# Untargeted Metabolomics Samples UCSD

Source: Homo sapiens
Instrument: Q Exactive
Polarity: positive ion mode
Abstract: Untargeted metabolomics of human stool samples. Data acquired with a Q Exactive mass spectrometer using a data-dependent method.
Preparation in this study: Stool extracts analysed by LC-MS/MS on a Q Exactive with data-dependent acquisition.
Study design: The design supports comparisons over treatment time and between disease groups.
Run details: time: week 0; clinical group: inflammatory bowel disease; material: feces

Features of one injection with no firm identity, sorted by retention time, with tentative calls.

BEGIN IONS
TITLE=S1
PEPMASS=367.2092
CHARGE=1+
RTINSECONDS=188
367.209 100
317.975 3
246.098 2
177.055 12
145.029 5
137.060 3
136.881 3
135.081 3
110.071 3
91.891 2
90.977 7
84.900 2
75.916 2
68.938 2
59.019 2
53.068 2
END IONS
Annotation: Ion formula C18H32NaO6+; adduct and structure open. Another ion of the same compound would help confirm this.

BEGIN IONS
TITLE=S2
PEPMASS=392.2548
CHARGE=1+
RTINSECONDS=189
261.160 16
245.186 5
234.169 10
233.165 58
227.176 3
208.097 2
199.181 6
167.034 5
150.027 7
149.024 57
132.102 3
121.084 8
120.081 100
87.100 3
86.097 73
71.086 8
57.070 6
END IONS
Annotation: Tentatively Leu-Phe-Ile, CCC(C)C(NC(=O)C(Cc1ccccc1)NC(=O)C(N)CC(C)C)C(=O)O or a related isomer (C21H33N3O4, [M+H]+).
Peaks:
57.070: C4H9+
71.086: C5H11+
86.097: C5H12N+
120.081: C8H10N+
149.024: C8H5O3+
167.034: C8H7O4+
199.181: C11H23N2O+
233.165: C14H21N2O+
245.186: C12H25N2O3+
261.160: C15H21N2O2+
Chance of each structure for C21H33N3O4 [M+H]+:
0.09 Ile-Phe-Ile, CCC(C)C(N)C(=O)NC(Cc1ccccc1)C(=O)NC(C(=O)O)C(C)CC
0.07 Leu-Phe-Ile, CCC(C)C(NC(=O)C(Cc1ccccc1)NC(=O)C(N)CC(C)C)C(=O)O
0.05 Leu-Phe-Leu, CC(C)CC(N)C(=O)NC(Cc1ccccc1)C(=O)NC(CC(C)C)C(=O)O
0.03 Ile-Phe-Leu, CCC(C)C(N)C(=O)NC(Cc1ccccc1)C(=O)NC(CC(C)C)C(=O)O
0.76 something else

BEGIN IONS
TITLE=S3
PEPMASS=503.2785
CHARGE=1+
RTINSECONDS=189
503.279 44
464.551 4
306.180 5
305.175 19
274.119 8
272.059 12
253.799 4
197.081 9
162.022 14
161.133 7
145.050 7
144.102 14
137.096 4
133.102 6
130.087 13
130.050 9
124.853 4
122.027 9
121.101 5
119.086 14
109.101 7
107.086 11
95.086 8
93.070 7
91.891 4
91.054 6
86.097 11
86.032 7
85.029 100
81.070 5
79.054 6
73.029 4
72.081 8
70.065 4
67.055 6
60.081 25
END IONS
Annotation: By mass alone: 161.133 C12H17+, 145.050 C6H9O4+, 144.102 C7H14NO2+, 133.102 C10H13+, 130.087 C6H12NO2+, 130.050 C5H8NO3+, 119.086 C9H11+, 109.101 C8H13+, 107.086 C8H11+, 95.086 C7H11+, 93.070 C7H9+, 91.054 C7H7+, 86.097 C5H12N+, 85.029 C4H5O2+, 81.070 C6H9+, 79.054 C6H7+, 72.081 C4H10N+, 67.055 C5H7+, 60.081 C3H10N+. Formula candidates: C24H43N2O7S+ 0.31.

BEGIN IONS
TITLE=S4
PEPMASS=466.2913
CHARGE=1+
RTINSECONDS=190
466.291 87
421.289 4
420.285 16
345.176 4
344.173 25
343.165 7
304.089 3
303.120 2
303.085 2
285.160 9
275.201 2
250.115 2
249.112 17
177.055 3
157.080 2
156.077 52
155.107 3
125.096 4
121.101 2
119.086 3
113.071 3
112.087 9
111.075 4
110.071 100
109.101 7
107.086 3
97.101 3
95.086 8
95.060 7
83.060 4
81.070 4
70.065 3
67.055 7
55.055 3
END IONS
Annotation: Likely formula C24H39N3O6 ([M+H]+, ion C24H40N3O6+). Likely class: Carboxylic acids and derivatives. This scan alone may not settle the call.
Peaks:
67.055: C5H7+
81.070: C6H9+
83.060: C4H7N2+
95.060: C5H7N2+
95.086: C7H11+
109.101: C8H13+
110.071: C5H8N3+
112.087: C5H10N3+
156.077: C6H10N3O2+
249.112: C14H17O4+
420.285: C23H38N3O4+ (loss of CH2O2)
466.291: C24H40N3O6+ (precursor)

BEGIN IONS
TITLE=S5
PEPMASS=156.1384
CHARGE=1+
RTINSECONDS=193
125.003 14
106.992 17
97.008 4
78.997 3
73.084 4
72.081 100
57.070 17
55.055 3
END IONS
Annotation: Likely formula C9H17NO ([M+H]+, ion C9H18NO+).
Peaks:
57.070: C4H9+ (loss of C5H9NO)
72.081: C4H10N+ (loss of C5H8O)

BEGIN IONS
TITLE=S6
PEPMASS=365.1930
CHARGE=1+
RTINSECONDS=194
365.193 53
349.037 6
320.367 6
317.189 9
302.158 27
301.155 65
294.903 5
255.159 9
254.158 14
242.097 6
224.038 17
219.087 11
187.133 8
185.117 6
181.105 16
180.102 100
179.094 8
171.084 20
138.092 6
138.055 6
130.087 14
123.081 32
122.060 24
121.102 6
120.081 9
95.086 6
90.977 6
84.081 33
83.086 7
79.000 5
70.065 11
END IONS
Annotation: Likely formula C16H32N2O3S2 ([M+H]+, ion C16H33N2O3S2+). This scan alone may not settle the call.
Peaks:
70.065: C4H8N+
83.086: C6H11+
84.081: C5H10N+
95.086: C7H11+
120.081: C8H10N+
121.102: C9H13+
122.060: C7H8NO+
123.081: C8H11O+
130.087: C6H12NO2+
138.055: C7H8NO2+
138.092: C8H12NO+
171.084: C9H15OS+
180.102: C10H14NO2+
185.117: C10H17O3+
187.133: C10H19O3+
219.087: C10H19OS2+
254.158: C14H24NOS+
317.189: C15H29N2O3S+ (loss of CH4S)
365.193: C16H33N2O3S2+ (precursor)
Chance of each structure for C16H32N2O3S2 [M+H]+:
0.13 CSCCC(CCCCC(=O)NCCCCC(N)C(=O)O)SC (in silico)
0.87 something else

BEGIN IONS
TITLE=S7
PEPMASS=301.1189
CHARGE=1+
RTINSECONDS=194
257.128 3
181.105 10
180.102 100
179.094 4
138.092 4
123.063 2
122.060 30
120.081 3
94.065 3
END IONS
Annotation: Best ion formula, uncertain: C16H17N2O4+.
Peaks:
122.060: C7H8NO+
138.092: C8H12NO+
180.102: C10H14NO2+

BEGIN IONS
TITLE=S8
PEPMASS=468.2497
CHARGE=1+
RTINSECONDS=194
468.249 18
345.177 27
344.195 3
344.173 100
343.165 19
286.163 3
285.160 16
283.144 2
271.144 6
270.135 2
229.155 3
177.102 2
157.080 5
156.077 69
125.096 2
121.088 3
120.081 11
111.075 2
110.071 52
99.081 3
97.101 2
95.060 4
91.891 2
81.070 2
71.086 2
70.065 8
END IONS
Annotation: Formula candidates: C26H34N3O5+ 0.62. If right, neutral C26H33N3O5, [M+H]+. Under C26H34N3O5+: fragments: 343.165 C19H23N2O4+, 285.160 C17H21N2O2+, 271.144 C16H19N2O2+, 156.077 C6H10N3O2+, 120.081 C8H10N+, 110.071 C5H8N3+, 95.060 C5H7N2+, 70.065 C4H8N+.

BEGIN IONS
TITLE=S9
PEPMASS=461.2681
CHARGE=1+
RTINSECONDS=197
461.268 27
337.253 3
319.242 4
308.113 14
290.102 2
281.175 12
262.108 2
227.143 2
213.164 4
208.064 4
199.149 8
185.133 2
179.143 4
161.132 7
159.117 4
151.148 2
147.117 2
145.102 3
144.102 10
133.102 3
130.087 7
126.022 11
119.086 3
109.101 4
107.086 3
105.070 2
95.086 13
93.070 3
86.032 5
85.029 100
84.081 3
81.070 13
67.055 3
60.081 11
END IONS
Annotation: Formula candidates: C22H41N2O6S+ 0.52. Under C22H41N2O6S+: peaks explained: 281.175 C16H25O4+, 208.064 C7H14NO4S+, 199.149 C15H19+, 179.143 C12H19O+, 161.132 C12H17+, 159.117 C12H15+, 144.102 C7H14NO2+, 130.087 C6H12NO2+, 126.022 C2H8NO3S+, 109.101 C8H13+, 95.086 C7H11+, 85.029 C4H5O2+, 81.070 C6H9+, 60.081 C3H10N+.

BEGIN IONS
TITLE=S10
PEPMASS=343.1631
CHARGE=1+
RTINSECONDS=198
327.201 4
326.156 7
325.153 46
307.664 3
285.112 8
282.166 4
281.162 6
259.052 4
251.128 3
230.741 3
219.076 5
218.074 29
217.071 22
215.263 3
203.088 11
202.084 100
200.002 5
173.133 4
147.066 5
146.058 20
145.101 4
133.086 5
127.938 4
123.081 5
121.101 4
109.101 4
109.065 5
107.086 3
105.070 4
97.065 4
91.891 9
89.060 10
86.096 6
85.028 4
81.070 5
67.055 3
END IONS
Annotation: Best ion formula, uncertain: C17H24N2NaO4+.
Peaks:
81.070: C6H9+
85.028: C4H5O2+
86.096: C5H12N+
105.070: C8H9+
109.065: C7H9O+
109.101: C8H13+
121.101: C9H13+
123.081: C8H11O+
145.101: C11H13+
146.058: C7H9NNaO+
147.066: C6H11O4+
202.084: C10H13NNaO2+
217.071: C10H12NNaO3+•
281.162: C16H22N2NaO+ (loss of CH2O3)
325.153: C17H22N2NaO3+ (loss of H2O)

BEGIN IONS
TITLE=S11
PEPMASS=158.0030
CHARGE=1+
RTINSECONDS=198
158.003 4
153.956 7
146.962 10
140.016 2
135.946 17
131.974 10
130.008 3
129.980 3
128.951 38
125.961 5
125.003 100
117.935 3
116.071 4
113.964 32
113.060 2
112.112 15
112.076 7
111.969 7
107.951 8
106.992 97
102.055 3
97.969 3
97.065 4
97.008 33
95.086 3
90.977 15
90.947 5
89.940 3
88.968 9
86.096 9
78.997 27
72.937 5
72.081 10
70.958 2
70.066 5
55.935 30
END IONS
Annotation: Not annotated.

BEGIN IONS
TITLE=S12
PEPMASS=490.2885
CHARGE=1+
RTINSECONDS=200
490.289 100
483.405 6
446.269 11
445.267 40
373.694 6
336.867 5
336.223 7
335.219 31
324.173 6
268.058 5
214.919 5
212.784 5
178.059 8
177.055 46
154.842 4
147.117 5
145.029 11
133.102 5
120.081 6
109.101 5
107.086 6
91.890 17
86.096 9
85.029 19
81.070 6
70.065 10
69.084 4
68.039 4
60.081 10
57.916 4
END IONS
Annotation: Likely formula C24H41N3O6 ([M+Na]+, ion C24H41N3NaO6+). Another ion of the same compound would help confirm this.
Peaks:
60.081: C3H10N+
70.065: C4H8N+
81.070: C6H9+
85.029: C4H5O2+
86.096: C5H12N+
107.086: C8H11+
109.101: C8H13+
120.081: C8H10N+
133.102: C10H13+
145.029: C9H5O2+
147.117: C11H15+
177.055: C10H9O3+
324.173: C21H24O3+•
335.219: C18H32NaO4+
445.267: C23H38N2NaO5+ (loss of CH3NO)
490.289: C24H41N3NaO6+ (precursor)

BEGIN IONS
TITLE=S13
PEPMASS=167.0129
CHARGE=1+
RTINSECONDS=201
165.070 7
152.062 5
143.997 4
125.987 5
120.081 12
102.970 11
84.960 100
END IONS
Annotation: Reads as calcium adduct ion (CaC5H7N2O2+).

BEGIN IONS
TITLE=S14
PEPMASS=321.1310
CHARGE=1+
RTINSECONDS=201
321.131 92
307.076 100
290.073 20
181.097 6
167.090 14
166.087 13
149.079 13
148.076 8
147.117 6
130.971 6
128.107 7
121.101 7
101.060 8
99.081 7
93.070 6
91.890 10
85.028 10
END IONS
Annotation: Best ion formula, uncertain: C12H26KO7+. Another ion of the same compound would help confirm this. Much of the strong signal is not assigned to this ion.

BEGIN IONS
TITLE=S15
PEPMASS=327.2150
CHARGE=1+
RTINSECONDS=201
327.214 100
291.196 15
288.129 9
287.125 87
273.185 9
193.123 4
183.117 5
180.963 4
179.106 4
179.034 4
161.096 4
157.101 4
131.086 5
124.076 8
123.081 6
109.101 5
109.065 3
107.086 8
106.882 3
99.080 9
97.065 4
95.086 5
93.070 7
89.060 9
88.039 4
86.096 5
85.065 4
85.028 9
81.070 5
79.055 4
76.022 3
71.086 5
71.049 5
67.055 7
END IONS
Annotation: By mass alone: 131.086 C10H11+, 124.076 C7H10NO+, 123.081 C8H11O+, 109.101 C8H13+, 107.086 C8H11+, 99.080 C6H11O+, 95.086 C7H11+, 93.070 C7H9+, 89.060 C4H9O2+, 86.096 C5H12N+, 85.028 C4H5O2+, 81.070 C6H9+, 71.086 C5H11+, 71.049 C4H7O+, 67.055 C5H7+.

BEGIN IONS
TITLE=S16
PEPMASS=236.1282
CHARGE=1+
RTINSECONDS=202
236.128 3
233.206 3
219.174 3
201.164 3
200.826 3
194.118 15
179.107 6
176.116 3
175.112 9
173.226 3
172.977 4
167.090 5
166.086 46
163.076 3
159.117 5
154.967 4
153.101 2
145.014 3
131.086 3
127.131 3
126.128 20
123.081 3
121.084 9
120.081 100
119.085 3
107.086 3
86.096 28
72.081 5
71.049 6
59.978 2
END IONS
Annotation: Likely Phe-C4:0, CCCC(=O)NC(Cc1ccccc1)C(=O)O (C13H17NO3, [M+H]+). Likely class: Carboxylic acids and derivatives.
Peaks:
71.049: C4H7O+ (*C(=O)CCC)
72.081: C4H10N+
86.096: C5H12N+
120.081: C8H10N+ phenylalanine immonium
159.117: C12H15+ (loss of CH3NO3)
166.086: C9H12NO2+ (*NC(Cc1ccccc1)C(=O)O)
175.112: C12H15O+ (loss of CH3NO2)
179.107: C11H15O2+ (loss of C2H3NO)
194.118: C11H16NO2+ (loss of C2H2O)
236.128: C13H18NO3+ (precursor)
Chance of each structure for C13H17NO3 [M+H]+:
0.73 Phe-C4:0, CCCC(=O)NC(Cc1ccccc1)C(=O)O
0.05 2-(2-methylpropanoylamino)-3-phenylpropanoic acid, CC(C)C(=O)NC(Cc1ccccc1)C(=O)O
0.22 something else
